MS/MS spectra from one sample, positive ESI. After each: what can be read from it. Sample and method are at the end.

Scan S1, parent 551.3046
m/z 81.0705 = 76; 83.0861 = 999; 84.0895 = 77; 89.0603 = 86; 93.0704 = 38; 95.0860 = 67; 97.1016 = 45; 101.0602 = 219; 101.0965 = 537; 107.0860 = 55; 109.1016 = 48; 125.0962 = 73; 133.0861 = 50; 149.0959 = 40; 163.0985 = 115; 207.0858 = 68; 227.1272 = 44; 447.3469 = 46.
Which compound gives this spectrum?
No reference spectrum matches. Tentative formulas, best first: C26H47O12+ 0.39. By mass alone: 107.0860 C8H11+, 101.0965 C6H13O+, 101.0602 C5H9O2+, 95.0860 C7H11+, 89.0603 C4H9O2+, 83.0861 C6H11+, 81.0705 C6H9+. It comes off at 302 s.

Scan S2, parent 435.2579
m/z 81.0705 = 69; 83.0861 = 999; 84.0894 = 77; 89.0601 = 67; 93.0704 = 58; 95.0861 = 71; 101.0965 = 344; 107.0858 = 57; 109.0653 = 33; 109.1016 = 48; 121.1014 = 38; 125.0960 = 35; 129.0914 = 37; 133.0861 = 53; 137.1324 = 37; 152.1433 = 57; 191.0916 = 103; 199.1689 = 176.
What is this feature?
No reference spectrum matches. Tentative formulas, best first: C21H39O9+ 0.74. Top candidate: [M+H]+ of C21H38O9. If C21H39O9+: fragments: 199.1689 C12H23O2+, 191.0916 C8H15O5+, 109.1016 C8H13+, 107.0858 C8H11+, 101.0965 C6H13O+, 95.0861 C7H11+, 93.0704 C7H9+, 89.0601 C4H9O2+, 83.0861 C6H11+, 81.0705 C6H9+. It comes off at 306 s.

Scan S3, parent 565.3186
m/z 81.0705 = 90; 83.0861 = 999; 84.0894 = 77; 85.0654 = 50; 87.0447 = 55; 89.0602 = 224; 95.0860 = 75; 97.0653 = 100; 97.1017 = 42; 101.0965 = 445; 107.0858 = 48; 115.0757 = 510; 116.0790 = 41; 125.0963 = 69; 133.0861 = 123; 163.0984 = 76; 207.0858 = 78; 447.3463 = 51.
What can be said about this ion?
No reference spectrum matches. Tentative formulas, best first: C31H49O7S+ 0.64; C27H49O12+ 0.15; C34H45O7+ 0.12. If C31H49O7S+: fragment formulas: 447.3463 C28H47O4+, 207.0858 C8H15O6+, 115.0757 C6H11O2+, 107.0858 C8H11+, 101.0965 C6H13O+, 97.1017 C7H13+, 97.0653 C6H9O+, 95.0860 C7H11+, 87.0447 C4H7O2+, 85.0654 C5H9O+, 83.0861 C6H11+, 81.0705 C6H9+. It comes off at 306 s.

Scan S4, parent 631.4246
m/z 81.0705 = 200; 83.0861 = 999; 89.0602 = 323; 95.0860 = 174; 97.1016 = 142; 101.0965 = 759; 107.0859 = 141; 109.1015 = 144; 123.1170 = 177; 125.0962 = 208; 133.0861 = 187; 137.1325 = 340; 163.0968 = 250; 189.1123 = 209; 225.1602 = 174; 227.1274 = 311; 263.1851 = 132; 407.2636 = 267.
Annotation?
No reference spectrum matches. No formula scored well. By mass alone: 137.1325 C10H17+, 123.1170 C9H15+, 109.1015 C8H13+, 107.0859 C8H11+, 101.0965 C6H13O+, 97.1016 C7H13+, 95.0860 C7H11+, 89.0602 C4H9O2+, 83.0861 C6H11+, 81.0705 C6H9+. It comes off at 307 s.

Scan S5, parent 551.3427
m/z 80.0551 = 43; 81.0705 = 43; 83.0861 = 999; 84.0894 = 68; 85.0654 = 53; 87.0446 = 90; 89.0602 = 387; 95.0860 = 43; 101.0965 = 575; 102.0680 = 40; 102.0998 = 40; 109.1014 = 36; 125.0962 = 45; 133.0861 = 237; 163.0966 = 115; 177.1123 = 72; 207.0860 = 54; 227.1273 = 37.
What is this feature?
Ion C27H51O11+, likely [M+H]+ of C27H50O11; structure open. Likely class: Fatty Acyls. It comes off at 310 s.
Peaks: 207.0860: C8H15O6+ | 177.1123: C8H17O4+ | 163.0966: C7H15O4+ | 101.0965: C6H13O+ | 95.0860: C7H11+ | 89.0602: C4H9O2+ | 87.0446: C4H7O2+ | 85.0654: C5H9O+ | 83.0861: C6H11+ | 81.0705: C6H9+
Chance of each structure for C27H50O11 [M+H]+: bis[6-(6-hydroxyhexoxycarbonyloxy)hexyl] carbonate, O=C(OCCCCCCO)OCCCCCCOC(=O)OCCCCCCOC(=O)OCCCCCCO (43%) | CC(CCO)CCOC(=O)OCCCCCCOC(=O)OCCC(C)CCOC(=O)OCCC(C)CCO (7%) | not listed (50%)

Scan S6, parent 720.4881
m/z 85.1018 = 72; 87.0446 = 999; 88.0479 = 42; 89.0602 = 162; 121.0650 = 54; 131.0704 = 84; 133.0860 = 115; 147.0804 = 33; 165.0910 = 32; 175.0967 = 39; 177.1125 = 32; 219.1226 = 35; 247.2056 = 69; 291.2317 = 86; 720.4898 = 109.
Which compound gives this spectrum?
Likely CCCCCCCCCc1ccc(OCCOCCOCCOCCOCCOCCOCCOCCOCCOCCOC(C)=O)cc1 (C37H66O12, [M+NH4]+). It comes off at 335 s.
Peaks: 720.4898: C37H70NO12+ precursor | 291.2317: C19H31O2+ | 247.2056: C17H27O+ | 131.0704: C6H11O3+ | 121.0650: C8H9O+ | 89.0602: C4H9O2+ | 87.0446: C4H7O2+ | 85.1018: C6H13+
Chance of each structure for C37H66O12 [M+NH4]+: CCCCCCCCCc1ccc(OCCOCCOCCOCCOCCOCCOCCOCCOCCOCCOC(C)=O)cc1 (73%) | not listed (27%)

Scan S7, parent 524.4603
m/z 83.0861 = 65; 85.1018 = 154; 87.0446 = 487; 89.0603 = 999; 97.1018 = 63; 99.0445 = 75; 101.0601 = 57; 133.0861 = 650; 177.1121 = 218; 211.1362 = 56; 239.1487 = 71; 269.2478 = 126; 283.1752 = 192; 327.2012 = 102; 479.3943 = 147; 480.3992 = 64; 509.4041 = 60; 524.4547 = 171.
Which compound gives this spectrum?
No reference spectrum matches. No formula scored well. By mass alone: 101.0601 C5H9O2+, 99.0445 C5H7O2+, 97.1018 C7H13+, 89.0603 C4H9O2+, 87.0446 C4H7O2+, 85.1018 C6H13+, 83.0861 C6H11+. It comes off at 346 s.

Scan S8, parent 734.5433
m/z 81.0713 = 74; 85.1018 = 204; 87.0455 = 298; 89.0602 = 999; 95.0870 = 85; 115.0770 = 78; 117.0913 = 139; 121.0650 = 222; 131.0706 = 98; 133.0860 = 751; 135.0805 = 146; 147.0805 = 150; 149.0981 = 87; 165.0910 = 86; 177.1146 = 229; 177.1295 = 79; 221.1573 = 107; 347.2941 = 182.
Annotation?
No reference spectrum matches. No formula scored well. By mass alone: 131.0706 C6H11O3+, 121.0650 C8H9O+, 117.0913 C6H13O2+, 89.0602 C4H9O2+, 85.1018 C6H13+. It comes off at 347 s.

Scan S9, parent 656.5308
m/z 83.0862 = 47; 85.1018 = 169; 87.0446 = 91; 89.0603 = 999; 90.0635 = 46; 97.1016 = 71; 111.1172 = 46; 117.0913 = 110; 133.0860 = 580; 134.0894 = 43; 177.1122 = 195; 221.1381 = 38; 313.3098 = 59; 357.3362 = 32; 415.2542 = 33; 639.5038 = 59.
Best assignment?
[M+NH4]+ of C34H70O10; a weak lead is CCCCCCCCCCCCCCCCOCCOCCOCCOCCOCCOCCOCCOCCOCCO or something close to it. Likely class: Organooxygen compounds. It comes off at 360 s.
Peaks: 639.5038: C34H71O10+ loss of NH3 | 313.3098: C20H41O2+ | 117.0913: C6H13O2+ | 111.1172: C8H15+ | 97.1016: C7H13+ | 87.0446: C4H7O2+ | 85.1018: C6H13+ | 83.0862: C6H11+
Chance of each structure for C34H70O10 [M+NH4]+: CCCCCCCCCCCCCCCCOCCOCCOCCOCCOCCOCCOCCOCCOCCO (67%) | not listed (33%)

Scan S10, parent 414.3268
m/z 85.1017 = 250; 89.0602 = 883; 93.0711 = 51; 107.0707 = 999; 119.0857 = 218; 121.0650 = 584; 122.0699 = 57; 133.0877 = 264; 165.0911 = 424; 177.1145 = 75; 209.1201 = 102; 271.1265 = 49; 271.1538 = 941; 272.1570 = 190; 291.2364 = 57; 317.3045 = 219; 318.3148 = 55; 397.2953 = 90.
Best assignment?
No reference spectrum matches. No formula scored well. By mass alone: 121.0650 C8H9O+, 119.0857 C9H11+, 107.0707 C4H11O3+, 89.0602 C4H9O2+, 85.1017 C6H13+. It comes off at 367 s.

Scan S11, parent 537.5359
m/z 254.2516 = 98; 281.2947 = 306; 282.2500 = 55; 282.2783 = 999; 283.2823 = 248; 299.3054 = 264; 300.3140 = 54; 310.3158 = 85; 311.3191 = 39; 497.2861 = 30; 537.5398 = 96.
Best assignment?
Best ion formula, uncertain: C34H69N2O2+. The call may need more than this one scan. It comes off at 420 s.
Peaks: 537.5398: C34H69N2O2+ precursor | 299.3054: C18H39N2O+ | 282.2783: C18H36NO+ | 281.2947: C18H37N2+
Chance of each structure for C34H68N2O2 [M+H]+: N-[2-(hexadecanoylamino)ethyl]hexadecanamide, CCCCCCCCCCCCCCCC(=O)NCCNC(=O)CCCCCCCCCCCCCCC (30%) | not listed (70%)

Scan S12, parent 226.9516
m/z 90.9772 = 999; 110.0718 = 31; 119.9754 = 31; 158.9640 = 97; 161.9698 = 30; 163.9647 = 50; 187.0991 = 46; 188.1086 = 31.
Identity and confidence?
Likely salt cluster ion: C3H3O6Na4+. It comes off at 437 s.

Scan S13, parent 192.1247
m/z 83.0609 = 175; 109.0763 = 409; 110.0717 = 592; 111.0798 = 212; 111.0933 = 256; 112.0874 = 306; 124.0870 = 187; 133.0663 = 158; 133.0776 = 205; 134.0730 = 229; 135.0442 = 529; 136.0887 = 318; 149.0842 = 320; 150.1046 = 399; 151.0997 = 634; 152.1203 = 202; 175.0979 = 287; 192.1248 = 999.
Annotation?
Ion formula C9H14N5+; adduct and structure open. Another ion of the same compound would help confirm this. It comes off at 464 s.

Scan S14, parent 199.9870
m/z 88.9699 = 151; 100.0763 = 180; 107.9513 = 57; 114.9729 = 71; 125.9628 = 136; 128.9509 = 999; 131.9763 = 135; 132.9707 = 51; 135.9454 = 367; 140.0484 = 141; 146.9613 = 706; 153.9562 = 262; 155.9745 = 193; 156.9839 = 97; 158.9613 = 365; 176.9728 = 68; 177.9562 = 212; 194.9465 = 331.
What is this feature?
Reads as inorganic or metal-containing ion. It comes off at 540 s.

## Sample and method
Source given for the study: environmental samples
Mass spectrometer: Q Exactive
Preparation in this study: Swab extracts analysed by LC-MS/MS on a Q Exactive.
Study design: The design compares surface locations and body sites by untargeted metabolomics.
Run details: material: car surface swab; area: back
Data set: MS Human habitat Group 3
